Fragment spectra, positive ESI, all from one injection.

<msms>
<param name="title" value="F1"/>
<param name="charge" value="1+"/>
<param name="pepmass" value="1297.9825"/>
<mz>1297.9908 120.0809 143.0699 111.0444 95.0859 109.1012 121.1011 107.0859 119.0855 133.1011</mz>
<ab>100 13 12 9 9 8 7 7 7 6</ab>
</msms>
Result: Low-mass fragments fit 143.0699 C7H11O3+, 120.0809 C8H10N+, 119.0855 C9H11+, 111.0444 C6H7O2+, 109.1012 C8H13+, 107.0859 C8H11+, 95.0859 C7H11+. Possible markers: 120.0809 (phenylalanine immonium). Retention time: 10.4 min.

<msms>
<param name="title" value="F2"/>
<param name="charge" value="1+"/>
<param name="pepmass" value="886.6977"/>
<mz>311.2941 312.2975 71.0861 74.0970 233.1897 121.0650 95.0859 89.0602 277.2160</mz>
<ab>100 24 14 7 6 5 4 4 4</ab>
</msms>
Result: Likely formula C50H92O11 ([M+NH4]+, ion C50H96NO11+). Estimated probability 0.83. Retention time: 10.4 min.
Assigned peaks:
  m/z 311.2941 C20H39O2+
  m/z 277.2160 C18H29O2+
  m/z 233.1897 C16H25O+
  m/z 121.0650 C8H9O+
  m/z 95.0859 C7H11+
  m/z 71.0861 C5H11+
Structure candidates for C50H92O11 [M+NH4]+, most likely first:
  CCCCCCCCCCCCCCCCCC(=O)OCCOCCOCCOCCOCCOCCOCCOCCOCCOc1ccc(CCCCCCCC)cc1, p=53%
  none of these, p=47%

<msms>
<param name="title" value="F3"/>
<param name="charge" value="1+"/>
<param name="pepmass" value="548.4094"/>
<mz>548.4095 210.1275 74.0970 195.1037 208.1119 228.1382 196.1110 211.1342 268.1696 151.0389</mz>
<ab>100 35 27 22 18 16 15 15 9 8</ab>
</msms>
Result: Low-mass fragments fit 151.0389 C8H7O3+. Retention time: 10.5 min.

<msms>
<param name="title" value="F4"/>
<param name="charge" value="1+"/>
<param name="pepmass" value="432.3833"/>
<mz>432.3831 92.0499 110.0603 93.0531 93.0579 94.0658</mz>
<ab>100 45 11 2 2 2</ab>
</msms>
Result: A weak lead: FA 22:0 ester of 3-pyridinemethanol, C28H49NO2, [M+H]+. Estimated probability 0.51. Retention time: 10.5 min.
Assigned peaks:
  m/z 432.3831 C28H50NO2+ (precursor)
  m/z 110.0603 C6H8NO+
  m/z 94.0658 C6H8N+
  m/z 92.0499 C6H6N+

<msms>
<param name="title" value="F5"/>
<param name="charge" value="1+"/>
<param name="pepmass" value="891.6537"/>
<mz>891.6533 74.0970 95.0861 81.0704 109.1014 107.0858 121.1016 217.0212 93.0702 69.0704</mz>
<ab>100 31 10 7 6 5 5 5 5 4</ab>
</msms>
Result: Tentative composition C50H92NaO11+. This ion alone may not settle the call. Estimated probability 0.77. Retention time: 10.5 min.
Assigned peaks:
  m/z 891.6533 C50H92NaO11+ (precursor)
  m/z 109.1014 C8H13+
  m/z 107.0858 C8H11+
  m/z 95.0861 C7H11+
  m/z 93.0702 C7H9+
  m/z 81.0704 C6H9+
  m/z 69.0704 C5H9+

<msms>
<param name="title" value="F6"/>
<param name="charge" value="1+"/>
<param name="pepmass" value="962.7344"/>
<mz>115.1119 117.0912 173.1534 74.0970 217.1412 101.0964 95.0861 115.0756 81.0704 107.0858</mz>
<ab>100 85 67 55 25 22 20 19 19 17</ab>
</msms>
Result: Low-mass fragments fit 173.1534 C10H21O2+, 117.0912 C6H13O2+, 115.1119 C7H15O+, 115.0756 C6H11O2+, 107.0858 C8H11+, 101.0964 C6H13O+. Retention time: 10.5 min.

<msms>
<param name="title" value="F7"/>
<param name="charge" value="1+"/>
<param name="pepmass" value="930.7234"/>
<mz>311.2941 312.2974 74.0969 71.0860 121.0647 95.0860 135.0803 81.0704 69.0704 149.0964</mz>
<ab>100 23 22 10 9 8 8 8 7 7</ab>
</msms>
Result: Low-mass fragments fit 149.0964 C10H13O+, 135.0803 C9H11O+, 121.0647 C8H9O+, 95.0860 C7H11+, 81.0704 C6H9+, 74.0969 C4H12N+, 71.0860 C5H11+. Retention time: 10.6 min.

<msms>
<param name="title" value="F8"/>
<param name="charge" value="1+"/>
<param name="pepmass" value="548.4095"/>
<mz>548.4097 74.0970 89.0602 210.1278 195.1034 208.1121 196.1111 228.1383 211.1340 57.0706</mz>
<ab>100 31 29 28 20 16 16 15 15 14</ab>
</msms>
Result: Low-mass fragments fit 89.0602 C4H9O2+. Possible markers: 89.0602 (polyethylene glycol unit). Retention time: 10.6 min.

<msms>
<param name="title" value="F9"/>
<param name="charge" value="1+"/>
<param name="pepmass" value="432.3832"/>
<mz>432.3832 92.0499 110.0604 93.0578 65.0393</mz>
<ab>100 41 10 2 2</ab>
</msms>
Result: A weak lead: FA 22:0 ester of 3-pyridinemethanol, C28H49NO2, [M+H]+. Estimated probability 0.51. Retention time: 10.6 min.
Assigned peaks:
  m/z 432.3832 C28H50NO2+ (precursor)
  m/z 110.0604 C6H8NO+
  m/z 92.0499 C6H6N+
  m/z 65.0393 C5H5+

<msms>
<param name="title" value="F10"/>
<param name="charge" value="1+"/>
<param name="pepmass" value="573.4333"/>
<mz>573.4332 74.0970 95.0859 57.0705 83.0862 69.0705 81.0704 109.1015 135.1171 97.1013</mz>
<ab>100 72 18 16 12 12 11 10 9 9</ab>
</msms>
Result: Composition C30H62NaO8+; not identified further. This ion alone may not settle the call. Estimated probability 0.98. Retention time: 10.6 min.
Assigned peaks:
  m/z 573.4332 C30H62NaO8+ (precursor)
  m/z 109.1015 C8H13+
  m/z 97.1013 C7H13+
  m/z 95.0859 C7H11+
  m/z 83.0862 C6H11+
  m/z 81.0704 C6H9+
  m/z 69.0705 C5H9+
  m/z 57.0705 C4H9+

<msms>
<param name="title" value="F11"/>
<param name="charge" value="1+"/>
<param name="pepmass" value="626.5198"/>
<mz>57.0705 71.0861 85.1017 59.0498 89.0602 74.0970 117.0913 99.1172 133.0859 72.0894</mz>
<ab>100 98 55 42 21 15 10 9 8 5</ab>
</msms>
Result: [M+NH4]+ of C33H68O9; a weak lead is CCCCCCCCCCCCCCOCC(C)OCC(C)OCC(C)OCCOCCOCCOCCOCCO or something close to it. Likely class: Organooxygen compounds. Estimated probability 0.51. Retention time: 10.7 min.
Assigned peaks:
  m/z 117.0913 C6H13O2+
  m/z 99.1172 C7H15+
  m/z 85.1017 C6H13+
  m/z 71.0861 C5H11+
  m/z 59.0498 C3H7O+
  m/z 57.0705 C4H9+

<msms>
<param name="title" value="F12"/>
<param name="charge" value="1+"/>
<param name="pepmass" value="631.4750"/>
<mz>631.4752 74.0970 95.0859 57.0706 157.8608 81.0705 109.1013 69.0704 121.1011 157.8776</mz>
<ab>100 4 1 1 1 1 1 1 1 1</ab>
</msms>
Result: Likely formula C33H68O9 ([M+Na]+, ion C33H68NaO9+). Likely class: Organooxygen compounds. This ion alone may not settle the call. Estimated probability 0.91. Retention time: 10.7 min.
Assigned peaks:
  m/z 631.4752 C33H68NaO9+ (precursor)
  m/z 109.1013 C8H13+
  m/z 95.0859 C7H11+
  m/z 81.0705 C6H9+
  m/z 69.0704 C5H9+
  m/z 57.0706 C4H9+

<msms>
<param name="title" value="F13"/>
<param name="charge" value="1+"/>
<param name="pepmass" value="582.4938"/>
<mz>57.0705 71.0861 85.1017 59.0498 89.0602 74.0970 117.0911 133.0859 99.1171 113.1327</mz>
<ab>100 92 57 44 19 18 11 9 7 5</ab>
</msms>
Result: [M+NH4]+ of C31H64O8; a weak lead is CCCCCCCCCCCCOCC(C)OCC(C)OCC(C)OCC(C)OCC(C)OCCOCCO or something close to it. Estimated probability 0.51. Retention time: 10.7 min.
Assigned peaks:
  m/z 117.0911 C6H13O2+
  m/z 113.1327 C8H17+
  m/z 99.1171 C7H15+
  m/z 85.1017 C6H13+
  m/z 71.0861 C5H11+
  m/z 59.0498 C3H7O+
  m/z 57.0705 C4H9+
Structure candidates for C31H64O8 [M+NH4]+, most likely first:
  CCCCCCCCCCOCC(C)OCC(C)OCC(C)OCC(C)OCC(C)OCC(C)OCC(C)O (in silico), p=11%
  CCCCCCCCCCCCOCC(C)OCC(C)OCC(C)OCC(C)OCC(C)OCCOCCO, p=6%
  CCCCCCCCCCCCCOCC(C)OCC(C)OCC(C)OCC(C)OCCOCCOCCO, p=5%
  none of these, p=78%

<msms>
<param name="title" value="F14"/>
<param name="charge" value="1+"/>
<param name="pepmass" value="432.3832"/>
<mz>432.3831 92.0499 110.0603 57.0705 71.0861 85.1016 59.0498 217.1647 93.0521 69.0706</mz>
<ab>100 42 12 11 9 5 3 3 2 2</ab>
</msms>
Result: A weak lead: FA 22:0 ester of 3-pyridinemethanol, C28H49NO2, [M+H]+. Estimated probability 0.50. Retention time: 10.7 min.
Assigned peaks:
  m/z 432.3831 C28H50NO2+ (precursor)
  m/z 110.0603 C6H8NO+
  m/z 92.0499 C6H6N+
  m/z 85.1016 C6H13+
  m/z 71.0861 C5H11+
  m/z 69.0706 C5H9+
  m/z 59.0498 C3H7O+
  m/z 57.0705 C4H9+

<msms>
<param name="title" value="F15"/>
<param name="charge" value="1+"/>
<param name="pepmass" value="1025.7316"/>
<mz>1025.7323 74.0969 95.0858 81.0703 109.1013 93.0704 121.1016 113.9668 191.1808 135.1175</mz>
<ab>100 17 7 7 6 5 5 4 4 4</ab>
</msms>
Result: Low-mass fragments fit 109.1013 C8H13+, 95.0858 C7H11+, 93.0704 C7H9+, 81.0703 C6H9+, 74.0969 C4H12N+. Retention time: 10.7 min.

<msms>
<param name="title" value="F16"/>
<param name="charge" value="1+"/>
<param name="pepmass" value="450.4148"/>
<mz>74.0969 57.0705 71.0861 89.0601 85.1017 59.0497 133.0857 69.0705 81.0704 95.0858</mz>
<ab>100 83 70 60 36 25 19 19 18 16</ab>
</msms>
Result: Tentative composition C25H56NO5+. A better scan would help confirm this. Estimated probability 0.80. Retention time: 10.7 min.
Assigned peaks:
  m/z 95.0858 C7H11+
  m/z 85.1017 C6H13+
  m/z 81.0704 C6H9+
  m/z 71.0861 C5H11+
  m/z 69.0705 C5H9+
  m/z 59.0497 C3H7O+
  m/z 57.0705 C4H9+

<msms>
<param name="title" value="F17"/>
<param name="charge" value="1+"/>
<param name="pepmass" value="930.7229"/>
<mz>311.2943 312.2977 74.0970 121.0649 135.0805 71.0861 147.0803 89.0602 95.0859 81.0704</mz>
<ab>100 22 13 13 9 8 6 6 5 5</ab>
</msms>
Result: Low-mass fragments fit 147.0803 C10H11O+, 135.0805 C9H11O+, 121.0649 C8H9O+, 95.0859 C7H11+, 89.0602 C4H9O2+, 81.0704 C6H9+. Retention time: 10.7 min.

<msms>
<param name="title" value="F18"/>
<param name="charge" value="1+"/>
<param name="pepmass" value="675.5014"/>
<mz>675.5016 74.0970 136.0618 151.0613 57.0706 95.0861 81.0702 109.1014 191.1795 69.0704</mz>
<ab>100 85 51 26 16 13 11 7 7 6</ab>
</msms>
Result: Tentative composition C35H72NaO10+. This ion alone may not settle the call. Retention time: 10.8 min.

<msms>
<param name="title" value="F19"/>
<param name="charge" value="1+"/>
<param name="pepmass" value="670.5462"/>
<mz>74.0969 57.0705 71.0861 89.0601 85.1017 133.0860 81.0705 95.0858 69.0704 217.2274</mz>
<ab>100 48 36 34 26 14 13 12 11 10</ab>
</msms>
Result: Composition C35H76NO10+; not identified further. Likely class: Organooxygen compounds. A better scan would help confirm this. Estimated probability 0.96. Retention time: 10.8 min.
Assigned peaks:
  m/z 95.0858 C7H11+
  m/z 85.1017 C6H13+
  m/z 81.0705 C6H9+
  m/z 71.0861 C5H11+
  m/z 69.0704 C5H9+
  m/z 57.0705 C4H9+

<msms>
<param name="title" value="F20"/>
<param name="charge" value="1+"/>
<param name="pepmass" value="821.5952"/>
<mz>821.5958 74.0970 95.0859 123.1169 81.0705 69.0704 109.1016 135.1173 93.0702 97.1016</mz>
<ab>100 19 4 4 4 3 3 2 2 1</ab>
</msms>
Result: Tentative composition C42H86NaO13+. This ion alone may not settle the call. Retention time: 10.8 min.

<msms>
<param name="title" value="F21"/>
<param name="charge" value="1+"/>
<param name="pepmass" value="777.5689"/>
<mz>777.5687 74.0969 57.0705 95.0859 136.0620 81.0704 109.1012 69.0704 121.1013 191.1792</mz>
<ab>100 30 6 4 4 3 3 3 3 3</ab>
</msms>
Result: Composition C40H82NaO12+; not identified further. This ion alone may not settle the call. Retention time: 10.8 min.

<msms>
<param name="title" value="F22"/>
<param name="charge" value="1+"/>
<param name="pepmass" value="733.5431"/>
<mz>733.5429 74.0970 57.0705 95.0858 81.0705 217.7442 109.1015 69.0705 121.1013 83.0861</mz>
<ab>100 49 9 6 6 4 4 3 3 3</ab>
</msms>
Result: Composition C38H78NaO11+; not identified further. This ion alone may not settle the call. Retention time: 10.8 min.

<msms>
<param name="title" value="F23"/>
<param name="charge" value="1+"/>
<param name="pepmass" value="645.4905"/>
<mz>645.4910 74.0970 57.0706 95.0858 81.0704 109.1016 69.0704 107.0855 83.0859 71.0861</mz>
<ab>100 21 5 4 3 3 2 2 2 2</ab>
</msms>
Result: Composition C34H70NaO9+; not identified further. This ion alone may not settle the call. Retention time: 10.8 min.

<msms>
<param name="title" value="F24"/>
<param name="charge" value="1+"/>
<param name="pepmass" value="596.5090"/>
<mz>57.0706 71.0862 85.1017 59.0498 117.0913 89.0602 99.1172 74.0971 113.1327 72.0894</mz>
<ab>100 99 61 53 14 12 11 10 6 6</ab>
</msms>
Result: [M+NH4]+ of C32H66O8; a weak lead is CCCCCCCCCCCCCOCC(C)OCC(C)OCC(C)OCC(C)OCC(C)OCCOCCO or something close to it. Likely class: Organooxygen compounds. A better scan would help confirm this. Estimated probability 0.51. Retention time: 10.9 min.
Assigned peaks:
  m/z 117.0913 C6H13O2+
  m/z 113.1327 C8H17+
  m/z 99.1172 C7H15+
  m/z 85.1017 C6H13+
  m/z 71.0862 C5H11+
  m/z 59.0498 C3H7O+
  m/z 57.0706 C4H9+
Structure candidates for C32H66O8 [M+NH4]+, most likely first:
  CCCCCCCCCCCCCOCC(C)OCC(C)OCC(C)OCC(C)OCC(C)OCCOCCO, p=20%
  CCCCCCCCCCCCCCOCC(C)OCC(C)OCC(C)OCC(C)OCCOCCOCCO, p=3%
  none of these, p=77%

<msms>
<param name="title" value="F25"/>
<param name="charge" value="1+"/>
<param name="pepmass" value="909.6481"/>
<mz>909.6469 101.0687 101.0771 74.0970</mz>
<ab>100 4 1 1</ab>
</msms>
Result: Composition C46H94NaO15+; not identified further. This ion alone may not settle the call. Retention time: 10.9 min.

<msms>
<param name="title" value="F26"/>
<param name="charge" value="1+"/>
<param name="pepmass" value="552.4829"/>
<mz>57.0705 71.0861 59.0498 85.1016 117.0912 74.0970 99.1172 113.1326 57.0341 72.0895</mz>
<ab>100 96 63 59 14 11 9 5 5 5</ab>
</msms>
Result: Likely formula C30H62O7 ([M+NH4]+, ion C30H66NO7+). Likely class: Organooxygen compounds. Estimated probability 0.80. Retention time: 10.9 min.
Assigned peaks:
  m/z 117.0912 C6H13O2+
  m/z 113.1326 C8H17+
  m/z 99.1172 C7H15+
  m/z 85.1016 C6H13+
  m/z 71.0861 C5H11+
  m/z 59.0498 C3H7O+
  m/z 57.0705 C4H9+
  m/z 57.0341 C3H5O+
Structure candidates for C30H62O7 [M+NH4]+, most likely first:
  CCCCCCCCCCCCOCC(C)OCC(C)OCC(C)OCC(C)OCC(C)OCC(C)O, p=38%
  CCCCCCCCCCCCCCCOCC(C)OCC(C)OCC(C)OCCOCCOCCO, p=5%
  none of these, p=57%

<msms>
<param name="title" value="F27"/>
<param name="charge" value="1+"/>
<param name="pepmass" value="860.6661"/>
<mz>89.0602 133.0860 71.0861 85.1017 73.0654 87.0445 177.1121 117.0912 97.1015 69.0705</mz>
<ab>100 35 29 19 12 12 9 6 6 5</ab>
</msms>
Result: [M+NH4]+ of C44H90O14; a weak lead is CCCCCCCCCCCCCCCCCCOCCOCCOCCOCCOCCOCCOCCOCCOCCOCCOCCOCCOCCO or something close to it. Estimated probability 0.50. Retention time: 10.9 min.
Assigned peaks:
  m/z 177.1121 C8H17O4+
  m/z 117.0912 C6H13O2+
  m/z 97.1015 C7H13+
  m/z 89.0602 C4H9O2+
  m/z 87.0445 C4H7O2+
  m/z 85.1017 C6H13+
  m/z 73.0654 C4H9O+
  m/z 71.0861 C5H11+
  m/z 69.0705 C5H9+
Structure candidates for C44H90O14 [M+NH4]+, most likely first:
  CCCCCCCCCCCCCCCCCCOCCOCCOCCOCCOCCOCCOCCOCCOCCOCCOCCOCCOCCO, p=50%
  none of these, p=50%

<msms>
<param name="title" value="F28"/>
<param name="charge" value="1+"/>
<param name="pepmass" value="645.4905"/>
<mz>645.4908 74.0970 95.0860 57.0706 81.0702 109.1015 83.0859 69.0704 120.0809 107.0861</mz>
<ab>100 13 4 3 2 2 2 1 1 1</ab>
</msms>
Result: Composition C34H70NaO9+; not identified further. This ion alone may not settle the call. Retention time: 10.9 min.

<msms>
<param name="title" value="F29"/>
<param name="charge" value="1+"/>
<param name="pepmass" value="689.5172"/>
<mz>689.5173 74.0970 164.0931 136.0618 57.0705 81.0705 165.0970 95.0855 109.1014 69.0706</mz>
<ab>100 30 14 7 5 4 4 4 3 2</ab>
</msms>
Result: Composition C36H74NaO10+; not identified further. This ion alone may not settle the call. Retention time: 10.9 min.

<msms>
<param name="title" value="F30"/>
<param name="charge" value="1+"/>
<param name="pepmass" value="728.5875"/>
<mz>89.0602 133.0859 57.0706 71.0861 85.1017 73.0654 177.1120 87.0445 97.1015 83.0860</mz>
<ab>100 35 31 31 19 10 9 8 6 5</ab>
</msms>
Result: [M+NH4]+ of C38H78O11; a weak lead is CCCCCCCCCCCCCCCCCCOCCOCCOCCOCCOCCOCCOCCOCCOCCOCCO or something close to it. Estimated probability 0.70. Retention time: 11.0 min.
Assigned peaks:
  m/z 97.1015 C7H13+
  m/z 87.0445 C4H7O2+
  m/z 85.1017 C6H13+
  m/z 83.0860 C6H11+
  m/z 73.0654 C4H9O+
  m/z 71.0861 C5H11+
  m/z 57.0706 C4H9+
Structure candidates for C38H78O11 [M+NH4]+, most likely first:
  CCCCCCCCCCCCCCCCCCOCCOCCOCCOCCOCCOCCOCCOCCOCCOCCO, p=70%
  none of these, p=30%

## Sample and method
Source given for the study: environmental samples
MS platform: Q Exactive HF
Preparation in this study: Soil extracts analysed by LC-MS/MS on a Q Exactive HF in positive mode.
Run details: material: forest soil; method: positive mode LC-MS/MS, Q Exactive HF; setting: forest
Data set: Tuebingen Forest Soil Meta-Metabolome
Repository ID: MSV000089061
